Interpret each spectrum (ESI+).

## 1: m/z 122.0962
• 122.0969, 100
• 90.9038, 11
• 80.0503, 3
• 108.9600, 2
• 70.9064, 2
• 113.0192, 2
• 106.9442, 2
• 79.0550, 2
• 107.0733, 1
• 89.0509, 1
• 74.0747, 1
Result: Ion formula C8H12N+; adduct and structure open. Retention 18.8 min. CE 30.

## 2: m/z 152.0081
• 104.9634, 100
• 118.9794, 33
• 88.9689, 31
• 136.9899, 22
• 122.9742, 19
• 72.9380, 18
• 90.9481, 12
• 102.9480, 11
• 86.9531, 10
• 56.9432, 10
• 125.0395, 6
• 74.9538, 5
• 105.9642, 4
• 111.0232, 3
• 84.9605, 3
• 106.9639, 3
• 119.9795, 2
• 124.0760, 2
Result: Likely inorganic or metal-containing ion. Retention 18.9 min. CE 30.

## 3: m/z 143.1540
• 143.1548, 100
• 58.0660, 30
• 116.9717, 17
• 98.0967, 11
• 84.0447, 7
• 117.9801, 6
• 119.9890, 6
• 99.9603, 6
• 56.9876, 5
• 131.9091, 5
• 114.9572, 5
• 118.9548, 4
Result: Ion formula C8H19N2+; adduct and structure open. Retention 19.1 min. CE 30.

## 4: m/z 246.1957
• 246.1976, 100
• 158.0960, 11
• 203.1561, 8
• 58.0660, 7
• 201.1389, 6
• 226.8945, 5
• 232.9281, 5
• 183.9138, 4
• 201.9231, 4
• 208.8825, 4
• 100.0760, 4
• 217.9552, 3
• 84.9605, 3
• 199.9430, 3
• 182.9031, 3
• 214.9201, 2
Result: Mass differences fit C2H7N to 201.1389. Retention 19.1 min. CE 30.

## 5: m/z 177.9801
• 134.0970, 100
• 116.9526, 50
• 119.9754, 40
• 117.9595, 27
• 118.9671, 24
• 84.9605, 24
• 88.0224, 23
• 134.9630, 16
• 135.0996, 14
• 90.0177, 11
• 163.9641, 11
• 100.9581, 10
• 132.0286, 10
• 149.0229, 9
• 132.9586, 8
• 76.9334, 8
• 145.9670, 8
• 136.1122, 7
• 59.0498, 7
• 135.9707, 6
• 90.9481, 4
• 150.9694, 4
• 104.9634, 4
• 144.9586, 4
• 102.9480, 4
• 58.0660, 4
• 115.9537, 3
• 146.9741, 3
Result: Likely inorganic or metal-containing ion. Retention 19.2 min. CE 30.

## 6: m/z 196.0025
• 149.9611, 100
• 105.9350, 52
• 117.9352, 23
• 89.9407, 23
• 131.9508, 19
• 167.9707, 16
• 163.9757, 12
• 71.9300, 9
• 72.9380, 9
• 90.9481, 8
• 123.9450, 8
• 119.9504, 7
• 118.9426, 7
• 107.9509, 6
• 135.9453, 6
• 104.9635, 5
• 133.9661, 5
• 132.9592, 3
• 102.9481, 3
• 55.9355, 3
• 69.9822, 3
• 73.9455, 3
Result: Likely inorganic or metal-containing ion. Retention 19.4 min. CE 30.

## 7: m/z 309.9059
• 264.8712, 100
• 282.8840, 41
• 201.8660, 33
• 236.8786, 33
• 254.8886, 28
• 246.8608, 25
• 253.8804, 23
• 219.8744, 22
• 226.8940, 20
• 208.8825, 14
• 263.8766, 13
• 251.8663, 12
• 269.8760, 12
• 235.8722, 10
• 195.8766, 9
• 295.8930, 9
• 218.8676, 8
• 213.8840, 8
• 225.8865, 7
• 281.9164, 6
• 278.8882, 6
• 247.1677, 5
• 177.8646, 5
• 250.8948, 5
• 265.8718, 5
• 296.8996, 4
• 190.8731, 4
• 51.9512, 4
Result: Likely inorganic or metal-containing ion. Retention 19.4 min. CE 30.

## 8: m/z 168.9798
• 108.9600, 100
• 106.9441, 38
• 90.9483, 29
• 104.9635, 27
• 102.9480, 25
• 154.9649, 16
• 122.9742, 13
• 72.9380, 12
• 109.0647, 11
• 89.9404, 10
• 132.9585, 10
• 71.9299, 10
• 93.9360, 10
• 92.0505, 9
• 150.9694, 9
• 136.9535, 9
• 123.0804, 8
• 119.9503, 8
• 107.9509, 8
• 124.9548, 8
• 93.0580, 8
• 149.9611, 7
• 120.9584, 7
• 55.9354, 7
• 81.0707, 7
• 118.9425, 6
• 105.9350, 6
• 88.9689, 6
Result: Likely inorganic or metal-containing ion. Retention 19.6 min. CE 30.

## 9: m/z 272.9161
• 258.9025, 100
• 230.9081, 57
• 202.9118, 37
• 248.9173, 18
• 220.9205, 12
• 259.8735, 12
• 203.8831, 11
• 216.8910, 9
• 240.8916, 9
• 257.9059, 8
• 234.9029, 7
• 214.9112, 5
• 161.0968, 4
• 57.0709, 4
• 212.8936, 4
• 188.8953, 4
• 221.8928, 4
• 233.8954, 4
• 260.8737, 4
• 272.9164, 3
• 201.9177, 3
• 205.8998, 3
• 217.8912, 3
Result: Likely inorganic or metal-containing ion. Retention 19.7 min. CE 30.

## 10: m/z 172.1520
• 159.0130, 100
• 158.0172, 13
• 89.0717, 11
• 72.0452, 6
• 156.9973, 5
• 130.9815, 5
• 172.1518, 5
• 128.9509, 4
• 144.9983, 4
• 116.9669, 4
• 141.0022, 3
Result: Best ion formula, uncertain: C9H19N2O+. What was isolated is the M+1 isotope of that ion. The spectrum may be mixed. Retention 19.8 min. CE 30.

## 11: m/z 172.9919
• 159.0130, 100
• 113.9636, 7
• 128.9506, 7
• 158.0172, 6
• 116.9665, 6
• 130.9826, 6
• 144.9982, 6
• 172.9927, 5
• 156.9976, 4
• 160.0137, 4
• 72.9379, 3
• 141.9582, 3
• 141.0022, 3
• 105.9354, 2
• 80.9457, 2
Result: Likely inorganic or metal-containing ion. Retention 20.1 min. CE 30.

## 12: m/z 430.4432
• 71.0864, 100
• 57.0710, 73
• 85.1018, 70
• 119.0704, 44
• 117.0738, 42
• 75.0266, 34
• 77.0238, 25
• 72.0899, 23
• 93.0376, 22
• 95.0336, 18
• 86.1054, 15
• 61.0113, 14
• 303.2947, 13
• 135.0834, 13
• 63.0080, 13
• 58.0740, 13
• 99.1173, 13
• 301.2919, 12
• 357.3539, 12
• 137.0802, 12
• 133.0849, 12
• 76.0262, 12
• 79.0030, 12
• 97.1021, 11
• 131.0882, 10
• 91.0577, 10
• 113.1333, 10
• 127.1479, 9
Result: Low-mass fragments fit 119.0704 C5H11O3+, 113.1333 C8H17+, 99.1173 C7H15+, 85.1018 C6H13+, 77.0238 C2H5O3+. Retention 20.1 min. CE 30.

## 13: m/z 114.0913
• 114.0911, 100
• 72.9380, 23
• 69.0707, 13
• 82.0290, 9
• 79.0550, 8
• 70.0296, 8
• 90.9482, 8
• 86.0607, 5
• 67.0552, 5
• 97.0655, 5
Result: Ion formula C6H12NO+; adduct and structure open. Retention 20.2 min. CE 30.
Fragment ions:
- m/z 67.0552 C5H7+ (CH5NO lost)
- m/z 69.0707 C5H9+ (CH3NO lost)
- m/z 70.0296 C3H4NO+ (C3H8 lost)
- m/z 79.0550 C6H7+ (H2O + NH3 lost)
- m/z 86.0607 C4H8NO+ (C2H4 lost)
- m/z 97.0655 C6H9O+ (NH3 lost)
- m/z 114.0911 precursor

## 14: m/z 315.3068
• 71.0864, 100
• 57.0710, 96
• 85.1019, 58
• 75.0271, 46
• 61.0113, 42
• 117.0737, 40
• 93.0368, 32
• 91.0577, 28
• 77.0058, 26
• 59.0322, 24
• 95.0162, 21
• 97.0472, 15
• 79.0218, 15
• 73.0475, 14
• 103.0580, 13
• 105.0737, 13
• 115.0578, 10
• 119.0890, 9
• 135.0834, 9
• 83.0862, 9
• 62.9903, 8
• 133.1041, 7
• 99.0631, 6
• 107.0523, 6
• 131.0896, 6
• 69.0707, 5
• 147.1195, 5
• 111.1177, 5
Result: Low-mass fragments fit 111.1177 C8H15+, 85.1019 C6H13+, 83.0862 C6H11+. Retention 20.2 min. CE 30.

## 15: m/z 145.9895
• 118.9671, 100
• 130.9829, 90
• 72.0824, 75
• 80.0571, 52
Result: Likely inorganic or metal-containing ion. A better scan would help confirm this. Retention 20.3 min. CE 30.

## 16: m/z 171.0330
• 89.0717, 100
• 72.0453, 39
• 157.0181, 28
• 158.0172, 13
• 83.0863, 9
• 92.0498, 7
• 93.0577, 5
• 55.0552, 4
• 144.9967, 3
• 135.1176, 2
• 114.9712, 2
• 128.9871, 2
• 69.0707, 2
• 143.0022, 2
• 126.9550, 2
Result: Low-mass fragments fit 92.0498 C6H6N+. Retention 20.5 min. CE 30.

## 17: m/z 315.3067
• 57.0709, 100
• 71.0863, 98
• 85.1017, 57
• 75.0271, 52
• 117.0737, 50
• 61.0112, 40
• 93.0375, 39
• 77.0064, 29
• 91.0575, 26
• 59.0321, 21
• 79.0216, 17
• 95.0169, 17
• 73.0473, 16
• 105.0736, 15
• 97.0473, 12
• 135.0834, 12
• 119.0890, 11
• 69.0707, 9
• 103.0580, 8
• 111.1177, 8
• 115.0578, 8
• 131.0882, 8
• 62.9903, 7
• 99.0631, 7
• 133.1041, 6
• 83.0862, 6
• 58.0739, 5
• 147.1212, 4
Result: Low-mass fragments fit 111.1177 C8H15+, 85.1017 C6H13+, 83.0862 C6H11+, 71.0863 C5H11+. Retention 20.9 min. CE 30.

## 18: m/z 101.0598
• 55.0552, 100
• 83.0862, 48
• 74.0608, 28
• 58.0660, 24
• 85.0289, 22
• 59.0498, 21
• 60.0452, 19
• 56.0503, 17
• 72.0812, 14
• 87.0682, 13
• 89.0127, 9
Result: Best ion formula, uncertain: C5H9O2+. The call may need more than this one scan. Retention 21.8 min. CE 30.

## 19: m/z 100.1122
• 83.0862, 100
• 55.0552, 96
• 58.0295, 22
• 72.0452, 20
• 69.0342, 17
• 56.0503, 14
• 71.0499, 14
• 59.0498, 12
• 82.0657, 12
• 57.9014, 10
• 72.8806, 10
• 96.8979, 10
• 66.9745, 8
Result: [M+H]+ of C6H13N; best candidate, uncertain: Cyclohexylamine, NC1CCCCC1. A better scan would help confirm this. Retention 22.1 min. CE 30.
Candidates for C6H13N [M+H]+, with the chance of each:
- Cyclohexylamine, NC1CCCCC1, p=68%
- other, p=32%
Fragment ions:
- m/z 55.0552 C4H7+ (C2H7N lost)
- m/z 56.0503 C3H6N+ (C3H8 lost)
- m/z 83.0862 C6H11+ (NH3 lost)

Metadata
Organism or sample type: Homo sapiens
Acquired on: Agilent 6545 QTOF
Material: breast cancer cells
Extract: 80% methanol
Genotype: KDM2B knockdown (shKDM2B)
Strain: MDA-MB-231
Sample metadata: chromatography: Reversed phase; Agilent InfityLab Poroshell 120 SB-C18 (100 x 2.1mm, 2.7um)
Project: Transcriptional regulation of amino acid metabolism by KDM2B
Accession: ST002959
